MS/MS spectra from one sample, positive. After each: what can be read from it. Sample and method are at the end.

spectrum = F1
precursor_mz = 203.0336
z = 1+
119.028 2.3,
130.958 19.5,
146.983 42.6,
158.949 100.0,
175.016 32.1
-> Reads as inorganic or metal-containing ion. Observed at 87.7 min. Collision energy 35.

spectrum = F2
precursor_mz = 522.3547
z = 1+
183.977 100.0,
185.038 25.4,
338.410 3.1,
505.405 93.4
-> Best ion formula, uncertain: C26H53NO7P+. A better scan would help confirm this. Observed at 87.7 min. Collision energy 35.

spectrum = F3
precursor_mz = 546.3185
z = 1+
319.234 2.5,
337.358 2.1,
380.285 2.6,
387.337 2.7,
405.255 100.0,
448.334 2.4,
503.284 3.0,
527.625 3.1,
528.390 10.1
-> Best ion formula, uncertain: C27H49NO8P+. A better scan would help confirm this. Observed at 87.7 min. Collision energy 35.
Annotated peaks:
  405.255: C24H38O3P+ loss of C3H11NO5

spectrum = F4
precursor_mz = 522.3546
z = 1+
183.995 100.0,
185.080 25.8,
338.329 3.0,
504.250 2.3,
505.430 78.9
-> Best ion formula, uncertain: C26H53NO7P+. A better scan would help confirm this. Observed at 87.8 min. Collision energy 35.

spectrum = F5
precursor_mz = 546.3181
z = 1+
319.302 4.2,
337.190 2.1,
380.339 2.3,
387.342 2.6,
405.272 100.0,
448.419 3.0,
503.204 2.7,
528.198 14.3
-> Best ion formula, uncertain: C27H49NO8P+. A better scan would help confirm this. Observed at 87.8 min. Collision energy 35.

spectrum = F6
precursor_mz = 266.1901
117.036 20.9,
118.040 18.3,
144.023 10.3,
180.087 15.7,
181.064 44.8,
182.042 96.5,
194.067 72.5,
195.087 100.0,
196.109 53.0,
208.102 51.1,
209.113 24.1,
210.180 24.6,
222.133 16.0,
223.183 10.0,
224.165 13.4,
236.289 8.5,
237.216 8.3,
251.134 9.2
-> Best ion formula, uncertain: C19H24N+. Another ion of the same compound would help confirm this. Much of the strong signal is not assigned to this ion. Observed at 87.8 min. Collision energy 35.

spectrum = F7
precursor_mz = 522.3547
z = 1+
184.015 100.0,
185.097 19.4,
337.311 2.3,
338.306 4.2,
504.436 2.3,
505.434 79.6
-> Best ion formula, uncertain: C26H53NO7P+. A better scan would help confirm this. Observed at 87.8 min. Collision energy 35.

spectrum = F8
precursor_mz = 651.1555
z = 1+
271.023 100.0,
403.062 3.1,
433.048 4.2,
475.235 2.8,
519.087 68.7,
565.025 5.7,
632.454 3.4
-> Ion formula C29H31O17+; adduct and structure open. A better scan would help confirm this. Observed at 87.8 min. Collision energy 35.
Annotated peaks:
  433.048: C12H17O17+

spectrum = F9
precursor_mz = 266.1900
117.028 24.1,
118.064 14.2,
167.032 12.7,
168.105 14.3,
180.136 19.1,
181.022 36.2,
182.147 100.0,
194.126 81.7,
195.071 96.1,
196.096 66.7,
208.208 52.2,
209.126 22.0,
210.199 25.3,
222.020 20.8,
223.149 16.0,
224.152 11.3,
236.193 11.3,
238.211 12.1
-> Best ion formula, uncertain: C19H24N+. Another ion of the same compound would help confirm this. Much of the strong signal is not assigned to this ion. Observed at 87.8 min. Collision energy 35.

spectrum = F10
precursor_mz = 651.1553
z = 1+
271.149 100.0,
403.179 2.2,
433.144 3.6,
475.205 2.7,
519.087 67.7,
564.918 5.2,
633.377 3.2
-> Ion formula C29H31O17+; adduct and structure open. A better scan would help confirm this. Observed at 87.8 min. Collision energy 35.
Annotated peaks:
  271.149: C21H19+

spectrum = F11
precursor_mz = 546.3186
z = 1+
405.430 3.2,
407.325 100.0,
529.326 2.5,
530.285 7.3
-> Best ion formula, uncertain: C27H49NO8P+. A better scan would help confirm this. Observed at 87.8 min. Collision energy 35.

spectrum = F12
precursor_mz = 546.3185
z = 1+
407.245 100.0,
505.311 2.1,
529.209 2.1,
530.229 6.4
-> Tentatively the lipid PE 22:3 (C27H48NO8P, [M+H]+). A better scan would help confirm this. Observed at 87.9 min. Collision energy 35.
Annotated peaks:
  407.245: C26H33NO3+•

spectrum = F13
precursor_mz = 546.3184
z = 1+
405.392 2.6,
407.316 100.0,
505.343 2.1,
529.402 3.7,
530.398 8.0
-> Best ion formula, uncertain: C27H49NO8P+. Likely class: Glycerophospholipids. A better scan would help confirm this. Observed at 87.9 min. Collision energy 35.
Annotated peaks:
  407.316: C25H43O4+ loss of C2H6NO4P

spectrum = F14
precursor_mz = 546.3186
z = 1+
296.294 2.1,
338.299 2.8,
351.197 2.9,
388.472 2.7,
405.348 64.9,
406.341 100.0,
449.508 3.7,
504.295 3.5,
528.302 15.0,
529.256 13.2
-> Best ion formula, uncertain: C27H49NO8P+. A better scan would help confirm this. Observed at 88.0 min. Collision energy 35.

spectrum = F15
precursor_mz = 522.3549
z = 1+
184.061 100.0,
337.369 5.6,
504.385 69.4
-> Ion formula C26H53NO7P+; adduct and structure open. A better scan would help confirm this. Observed at 88.1 min. Collision energy 35.
Annotated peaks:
  184.061: C8H10NO4+

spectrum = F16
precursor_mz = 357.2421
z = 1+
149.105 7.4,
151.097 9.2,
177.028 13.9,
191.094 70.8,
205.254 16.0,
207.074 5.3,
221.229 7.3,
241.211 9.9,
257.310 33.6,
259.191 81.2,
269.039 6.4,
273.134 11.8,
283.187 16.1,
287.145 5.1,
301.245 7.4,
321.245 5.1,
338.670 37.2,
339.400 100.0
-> Ion formula C23H33O3+; adduct and structure open. A better scan would help confirm this. Much of the strong signal is not assigned to this ion. The spectrum may be mixed. Observed at 88.1 min. Collision energy 35.

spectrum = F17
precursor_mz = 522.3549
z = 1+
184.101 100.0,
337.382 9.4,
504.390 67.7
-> Best ion formula, uncertain: C26H53NO7P+. Observed at 88.2 min. Collision energy 35.
Annotated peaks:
  337.382: C24H49+ loss of C2H4NO7P

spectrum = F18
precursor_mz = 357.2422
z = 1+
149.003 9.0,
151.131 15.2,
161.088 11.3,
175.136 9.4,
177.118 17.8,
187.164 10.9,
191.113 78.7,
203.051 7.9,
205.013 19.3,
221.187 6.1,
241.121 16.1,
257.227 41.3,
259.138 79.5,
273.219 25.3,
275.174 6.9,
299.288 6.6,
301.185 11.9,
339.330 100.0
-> Ion formula C23H33O3+; adduct and structure open. A better scan would help confirm this. Much of the strong signal is not assigned to this ion. Observed at 88.2 min. Collision energy 35.

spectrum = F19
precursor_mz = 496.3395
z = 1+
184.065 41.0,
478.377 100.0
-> Best ion formula, uncertain: C24H51NO7P+. Much of the strong signal is not assigned to this ion. Observed at 88.3 min. Collision energy 35.

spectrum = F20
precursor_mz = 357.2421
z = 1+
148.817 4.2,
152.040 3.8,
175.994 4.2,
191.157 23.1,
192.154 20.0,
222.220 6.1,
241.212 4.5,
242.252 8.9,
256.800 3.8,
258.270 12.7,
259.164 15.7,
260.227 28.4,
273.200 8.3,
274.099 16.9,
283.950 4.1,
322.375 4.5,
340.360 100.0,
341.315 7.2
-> Ion formula C23H33O3+; adduct and structure open. A better scan would help confirm this. Much of the strong signal is not assigned to this ion. Observed at 88.3 min. Collision energy 35.

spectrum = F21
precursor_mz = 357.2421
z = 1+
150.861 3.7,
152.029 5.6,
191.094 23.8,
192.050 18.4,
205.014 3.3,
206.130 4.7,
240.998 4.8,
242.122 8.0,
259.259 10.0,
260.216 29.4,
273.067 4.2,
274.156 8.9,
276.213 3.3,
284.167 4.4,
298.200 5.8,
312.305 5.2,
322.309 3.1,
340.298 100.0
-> Ion formula C23H33O3+; adduct and structure open. A better scan would help confirm this. Much of the strong signal is not assigned to this ion. Observed at 88.3 min. Collision energy 35.

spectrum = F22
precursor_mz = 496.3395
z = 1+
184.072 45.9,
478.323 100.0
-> Best ion formula, uncertain: C24H51NO7P+. A better scan would help confirm this. Observed at 88.3 min. Collision energy 35.

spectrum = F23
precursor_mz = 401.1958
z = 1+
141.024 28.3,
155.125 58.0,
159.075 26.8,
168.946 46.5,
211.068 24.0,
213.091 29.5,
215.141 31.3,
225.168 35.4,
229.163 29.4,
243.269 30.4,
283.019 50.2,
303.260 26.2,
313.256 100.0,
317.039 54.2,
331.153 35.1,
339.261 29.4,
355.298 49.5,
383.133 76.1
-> Ion formula C23H29O6+; adduct and structure open. A better scan would help confirm this. Much of the strong signal is not assigned to this ion. Observed at 88.3 min. Collision energy 35.

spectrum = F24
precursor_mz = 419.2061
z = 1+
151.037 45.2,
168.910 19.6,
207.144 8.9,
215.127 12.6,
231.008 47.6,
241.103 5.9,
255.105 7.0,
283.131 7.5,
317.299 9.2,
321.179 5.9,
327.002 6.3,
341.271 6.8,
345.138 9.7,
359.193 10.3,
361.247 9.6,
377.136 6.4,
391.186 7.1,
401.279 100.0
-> Best ion formula, uncertain: C23H31O7+. Another ion of the same compound would help confirm this. Much of the strong signal is not assigned to this ion. Observed at 88.3 min. Collision energy 35.

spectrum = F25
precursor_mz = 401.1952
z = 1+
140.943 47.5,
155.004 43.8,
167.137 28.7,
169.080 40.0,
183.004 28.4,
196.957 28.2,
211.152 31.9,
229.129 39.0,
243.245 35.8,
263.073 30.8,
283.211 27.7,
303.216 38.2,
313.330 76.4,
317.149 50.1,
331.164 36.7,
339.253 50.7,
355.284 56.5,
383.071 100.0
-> Ion formula C23H29O6+; adduct and structure open. A better scan would help confirm this. Much of the strong signal is not assigned to this ion. Observed at 88.3 min. Collision energy 35.

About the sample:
Listed for the study as a whole: Petroselinum crispum, blank sample
Mass spectrometer: LTQ-FT (Thermo Fisher Scientific)
Sample: tissue: shoot; organism: Petroselinum crispum; cultivar: Paramount
Project: LC-MS analysis of parsley
Repository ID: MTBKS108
